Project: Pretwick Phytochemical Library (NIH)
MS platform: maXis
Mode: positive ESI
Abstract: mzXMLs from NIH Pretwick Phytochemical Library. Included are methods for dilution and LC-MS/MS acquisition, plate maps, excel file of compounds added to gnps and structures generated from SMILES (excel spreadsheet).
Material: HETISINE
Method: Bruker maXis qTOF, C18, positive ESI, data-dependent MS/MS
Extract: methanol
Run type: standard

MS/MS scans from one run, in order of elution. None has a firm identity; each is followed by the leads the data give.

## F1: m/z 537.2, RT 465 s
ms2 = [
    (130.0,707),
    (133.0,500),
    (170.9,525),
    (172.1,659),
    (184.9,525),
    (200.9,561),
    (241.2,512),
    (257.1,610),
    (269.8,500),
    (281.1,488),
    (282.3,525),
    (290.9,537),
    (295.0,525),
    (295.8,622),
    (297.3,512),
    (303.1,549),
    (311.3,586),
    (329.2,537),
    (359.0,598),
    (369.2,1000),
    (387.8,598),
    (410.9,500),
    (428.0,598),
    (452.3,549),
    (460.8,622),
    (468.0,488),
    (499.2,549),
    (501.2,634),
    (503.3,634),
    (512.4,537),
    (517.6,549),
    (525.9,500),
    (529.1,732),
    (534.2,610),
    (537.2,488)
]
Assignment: Ion formula probably C28H34NaO9+.

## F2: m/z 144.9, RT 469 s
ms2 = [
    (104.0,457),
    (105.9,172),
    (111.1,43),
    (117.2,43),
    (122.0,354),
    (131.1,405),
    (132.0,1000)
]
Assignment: Reads as inorganic or metal-containing ion.

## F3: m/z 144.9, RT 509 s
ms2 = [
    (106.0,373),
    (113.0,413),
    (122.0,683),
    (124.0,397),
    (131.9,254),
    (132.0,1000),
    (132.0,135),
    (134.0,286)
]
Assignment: Reads as inorganic or metal-containing ion.

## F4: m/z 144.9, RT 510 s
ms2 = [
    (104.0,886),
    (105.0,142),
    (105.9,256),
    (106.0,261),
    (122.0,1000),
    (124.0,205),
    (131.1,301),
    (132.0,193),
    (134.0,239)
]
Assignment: Reads as inorganic or metal-containing ion.

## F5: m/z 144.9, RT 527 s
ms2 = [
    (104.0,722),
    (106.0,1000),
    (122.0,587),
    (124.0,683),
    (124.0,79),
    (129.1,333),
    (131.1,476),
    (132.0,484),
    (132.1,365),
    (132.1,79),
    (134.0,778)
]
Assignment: Reads as inorganic or metal-containing ion.

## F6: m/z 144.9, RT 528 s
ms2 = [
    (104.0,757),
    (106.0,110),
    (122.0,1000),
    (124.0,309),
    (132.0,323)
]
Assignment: Reads as inorganic or metal-containing ion.

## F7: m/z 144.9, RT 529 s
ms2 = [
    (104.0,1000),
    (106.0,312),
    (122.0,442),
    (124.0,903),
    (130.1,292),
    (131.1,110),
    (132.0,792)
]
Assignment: Reads as inorganic or metal-containing ion.

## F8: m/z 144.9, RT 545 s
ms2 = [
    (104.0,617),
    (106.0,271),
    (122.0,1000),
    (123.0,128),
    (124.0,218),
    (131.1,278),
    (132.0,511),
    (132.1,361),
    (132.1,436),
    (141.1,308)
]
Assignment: Reads as inorganic or metal-containing ion.
